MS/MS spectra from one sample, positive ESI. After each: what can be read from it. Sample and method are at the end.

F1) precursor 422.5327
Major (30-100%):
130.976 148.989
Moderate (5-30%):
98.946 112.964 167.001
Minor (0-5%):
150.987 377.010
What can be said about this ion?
Likely inorganic or metal-containing ion. Retention 3.1 min.

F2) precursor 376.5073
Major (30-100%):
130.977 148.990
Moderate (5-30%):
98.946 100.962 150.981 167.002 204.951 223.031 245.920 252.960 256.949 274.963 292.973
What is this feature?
Likely inorganic or metal-containing ion. This scan alone may not settle the call. Retention 3.1 min.

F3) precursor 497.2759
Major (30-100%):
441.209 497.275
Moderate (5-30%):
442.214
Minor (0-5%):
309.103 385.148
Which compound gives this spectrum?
Ion formula probably C26H34N8NaO+. This scan alone may not settle the call. Retention 5.7 min.

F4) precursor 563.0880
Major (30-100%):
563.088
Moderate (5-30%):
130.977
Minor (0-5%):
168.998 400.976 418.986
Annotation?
Likely inorganic or metal-containing ion. Retention 5.2 min.

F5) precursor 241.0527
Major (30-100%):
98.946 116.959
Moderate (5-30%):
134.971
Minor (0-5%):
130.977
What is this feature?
Likely inorganic or metal-containing ion. Retention 3.0 min.

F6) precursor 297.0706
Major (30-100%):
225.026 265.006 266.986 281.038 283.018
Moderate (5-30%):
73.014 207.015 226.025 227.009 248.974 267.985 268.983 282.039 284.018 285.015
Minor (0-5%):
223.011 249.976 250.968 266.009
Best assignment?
Likely metal adduct ion. Retention 5.3 min.

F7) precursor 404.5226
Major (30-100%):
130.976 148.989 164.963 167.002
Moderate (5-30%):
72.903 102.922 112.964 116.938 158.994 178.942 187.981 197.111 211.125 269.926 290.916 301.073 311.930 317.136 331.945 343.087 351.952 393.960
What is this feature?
Likely inorganic or metal-containing ion. Retention 3.6 min.

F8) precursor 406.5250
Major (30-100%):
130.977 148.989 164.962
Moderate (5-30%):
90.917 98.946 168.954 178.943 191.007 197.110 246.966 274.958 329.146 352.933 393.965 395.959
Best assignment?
Likely inorganic or metal-containing ion. Retention 3.4 min.

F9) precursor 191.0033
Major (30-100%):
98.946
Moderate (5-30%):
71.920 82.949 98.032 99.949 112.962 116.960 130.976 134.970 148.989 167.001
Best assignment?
Likely inorganic or metal-containing ion. Retention 2.5 min.

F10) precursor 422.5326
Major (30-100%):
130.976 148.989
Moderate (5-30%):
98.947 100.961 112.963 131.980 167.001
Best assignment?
Likely inorganic or metal-containing ion. Retention 4.3 min.

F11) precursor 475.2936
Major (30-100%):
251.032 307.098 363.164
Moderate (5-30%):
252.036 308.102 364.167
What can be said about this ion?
Ion formula probably C26H35N8O+. This ion alone may not settle the call. Much of the strong signal is not assigned to this ion. Retention 5.7 min.

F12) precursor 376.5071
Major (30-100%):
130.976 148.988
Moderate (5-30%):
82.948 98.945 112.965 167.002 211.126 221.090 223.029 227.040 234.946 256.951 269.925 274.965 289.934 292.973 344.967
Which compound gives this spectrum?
Likely inorganic or metal-containing ion. This scan alone may not settle the call. Retention 3.7 min.

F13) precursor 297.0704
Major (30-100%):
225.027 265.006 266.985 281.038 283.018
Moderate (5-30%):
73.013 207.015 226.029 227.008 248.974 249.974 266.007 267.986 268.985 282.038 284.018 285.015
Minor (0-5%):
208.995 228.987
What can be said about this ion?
Likely metal adduct ion. Retention 4.8 min.

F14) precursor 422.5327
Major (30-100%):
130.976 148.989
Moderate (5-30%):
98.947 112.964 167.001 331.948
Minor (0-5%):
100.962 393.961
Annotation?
Likely inorganic or metal-containing ion. Retention 2.5 min.

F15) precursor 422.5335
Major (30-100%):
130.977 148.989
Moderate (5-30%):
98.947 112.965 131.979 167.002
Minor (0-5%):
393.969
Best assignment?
Likely inorganic or metal-containing ion. Retention 4.9 min.

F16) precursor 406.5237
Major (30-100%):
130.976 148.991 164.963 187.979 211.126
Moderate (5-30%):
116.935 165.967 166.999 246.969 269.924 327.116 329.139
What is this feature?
Likely inorganic or metal-containing ion. This scan alone may not settle the call. Retention 2.9 min.

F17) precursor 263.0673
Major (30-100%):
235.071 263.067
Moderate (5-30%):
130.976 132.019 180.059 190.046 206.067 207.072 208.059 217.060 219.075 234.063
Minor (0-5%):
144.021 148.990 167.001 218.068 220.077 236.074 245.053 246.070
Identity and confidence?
Reads as calcium adduct ion (CaC9H16N2O3Na+). Retention 4.3 min.

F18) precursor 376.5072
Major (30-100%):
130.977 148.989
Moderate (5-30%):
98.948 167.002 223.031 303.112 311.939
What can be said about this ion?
Likely inorganic or metal-containing ion. This scan alone may not settle the call. Retention 4.3 min.

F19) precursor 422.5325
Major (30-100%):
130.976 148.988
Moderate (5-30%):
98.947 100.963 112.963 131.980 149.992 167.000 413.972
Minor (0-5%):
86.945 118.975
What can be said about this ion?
Likely inorganic or metal-containing ion. Retention 3.6 min.

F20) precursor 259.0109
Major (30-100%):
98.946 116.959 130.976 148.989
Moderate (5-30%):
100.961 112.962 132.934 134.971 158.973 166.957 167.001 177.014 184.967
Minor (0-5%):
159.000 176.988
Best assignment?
Likely inorganic or metal-containing ion. Retention 3.9 min.

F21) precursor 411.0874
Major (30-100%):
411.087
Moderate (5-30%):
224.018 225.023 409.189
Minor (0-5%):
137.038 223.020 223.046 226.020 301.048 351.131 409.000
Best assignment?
Likely inorganic or metal-containing ion. This scan alone may not settle the call. Retention 5.3 min.

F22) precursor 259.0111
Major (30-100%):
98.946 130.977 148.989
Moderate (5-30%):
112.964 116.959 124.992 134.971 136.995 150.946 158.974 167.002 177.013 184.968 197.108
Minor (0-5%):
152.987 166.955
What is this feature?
Likely inorganic or metal-containing ion. Retention 3.4 min.

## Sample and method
Acquired on: impact HD
Preparation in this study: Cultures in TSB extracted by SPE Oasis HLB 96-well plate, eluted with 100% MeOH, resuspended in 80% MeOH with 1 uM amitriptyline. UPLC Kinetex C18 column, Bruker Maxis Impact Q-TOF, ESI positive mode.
Run type: pooled QC
Data set: Human Skin Microbiome Isolates
Repository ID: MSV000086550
